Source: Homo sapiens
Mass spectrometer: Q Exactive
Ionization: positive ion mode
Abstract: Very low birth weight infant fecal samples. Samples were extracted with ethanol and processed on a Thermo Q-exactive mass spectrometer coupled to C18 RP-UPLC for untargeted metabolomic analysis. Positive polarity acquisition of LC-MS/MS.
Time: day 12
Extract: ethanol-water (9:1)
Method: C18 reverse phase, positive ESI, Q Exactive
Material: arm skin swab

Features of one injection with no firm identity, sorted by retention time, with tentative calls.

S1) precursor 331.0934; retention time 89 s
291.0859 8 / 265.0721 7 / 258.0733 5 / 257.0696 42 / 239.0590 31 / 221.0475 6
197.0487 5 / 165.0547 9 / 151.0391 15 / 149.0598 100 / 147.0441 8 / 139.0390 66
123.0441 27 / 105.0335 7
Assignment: Ranked ion formulas (unconfirmed): C16H15N2O6+ 0.28.

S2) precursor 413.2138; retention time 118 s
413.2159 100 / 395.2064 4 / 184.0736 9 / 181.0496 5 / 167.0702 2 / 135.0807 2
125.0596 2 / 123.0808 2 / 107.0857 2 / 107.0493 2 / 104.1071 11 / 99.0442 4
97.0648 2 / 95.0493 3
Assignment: Fragments with one fitting formula: 135.0807 C9H11O+, 107.0857 C8H11+, 107.0493 C7H7O+, 104.1071 C5H14NO+, 95.0493 C6H7O+. Possible markers: 104.1071 (choline).

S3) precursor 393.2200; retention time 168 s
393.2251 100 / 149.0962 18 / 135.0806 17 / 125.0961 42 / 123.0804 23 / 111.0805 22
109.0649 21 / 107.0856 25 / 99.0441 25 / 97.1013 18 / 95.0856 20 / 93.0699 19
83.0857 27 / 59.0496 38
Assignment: Fragments with one fitting formula: 107.0856 C8H11+, 97.1013 C7H13+, 95.0856 C7H11+, 93.0699 C7H9+, 83.0857 C6H11+, 59.0496 C3H7O+. Ranked ion formulas (unconfirmed): C21H33N2O3S+ 0.28.

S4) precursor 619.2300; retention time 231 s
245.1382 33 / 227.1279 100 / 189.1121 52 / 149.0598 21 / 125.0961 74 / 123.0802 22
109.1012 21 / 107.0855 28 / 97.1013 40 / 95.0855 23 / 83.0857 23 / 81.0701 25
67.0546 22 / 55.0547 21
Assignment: Fragments with one fitting formula: 109.1012 C8H13+, 107.0855 C8H11+, 97.1013 C7H13+, 95.0855 C7H11+, 83.0857 C6H11+, 81.0701 C6H9+, 67.0546 C5H7+, 55.0547 C4H7+. Ranked ion formulas (unconfirmed): C21H39N4O17+ 0.14; C20H43O21+ 0.10.

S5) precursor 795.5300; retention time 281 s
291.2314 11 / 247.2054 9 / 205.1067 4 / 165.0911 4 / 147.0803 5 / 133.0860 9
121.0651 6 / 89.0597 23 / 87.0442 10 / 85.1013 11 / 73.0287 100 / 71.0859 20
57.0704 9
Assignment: Ion formula probably C40H76NO14+. The selected precursor is its M+1 isotope peak.

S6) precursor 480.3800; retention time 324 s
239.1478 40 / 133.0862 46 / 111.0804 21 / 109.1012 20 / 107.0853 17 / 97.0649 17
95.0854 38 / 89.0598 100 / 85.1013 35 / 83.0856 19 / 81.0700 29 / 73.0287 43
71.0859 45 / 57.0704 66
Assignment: Fragments with one fitting formula: 133.0862 C6H13O3+, 109.1012 C8H13+, 107.0853 C8H11+, 95.0854 C7H11+, 89.0598 C4H9O2+, 85.1013 C6H13+, 83.0856 C6H11+, 81.0700 C6H9+, 73.0287 C3H5O2+, 71.0859 C5H11+, 57.0704 C4H9+. Possible markers: 133.0862 (polyethylene glycol unit), 89.0598 (polyethylene glycol unit).

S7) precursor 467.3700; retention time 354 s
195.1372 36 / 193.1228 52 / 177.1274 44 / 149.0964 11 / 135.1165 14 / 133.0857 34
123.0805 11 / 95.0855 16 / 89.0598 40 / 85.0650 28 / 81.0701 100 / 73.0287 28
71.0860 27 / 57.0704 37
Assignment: Fragments with one fitting formula: 149.0964 C10H13O+, 135.1165 C10H15+, 95.0855 C7H11+, 89.0598 C4H9O2+, 85.0650 C5H9O+, 81.0701 C6H9+, 73.0287 C3H5O2+, 71.0860 C5H11+, 57.0704 C4H9+. Possible markers: 89.0598 (polyethylene glycol unit).

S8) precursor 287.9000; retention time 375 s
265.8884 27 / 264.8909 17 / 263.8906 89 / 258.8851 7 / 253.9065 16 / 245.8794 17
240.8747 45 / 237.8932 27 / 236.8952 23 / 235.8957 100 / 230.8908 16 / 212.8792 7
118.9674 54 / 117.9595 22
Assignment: Reads as inorganic or metal-containing ion.

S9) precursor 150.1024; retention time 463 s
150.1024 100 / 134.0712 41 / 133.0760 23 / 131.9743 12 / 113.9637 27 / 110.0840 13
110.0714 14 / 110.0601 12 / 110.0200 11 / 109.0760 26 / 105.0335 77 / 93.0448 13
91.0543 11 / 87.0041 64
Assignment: Ion formula C8H12N3+; adduct and structure open.
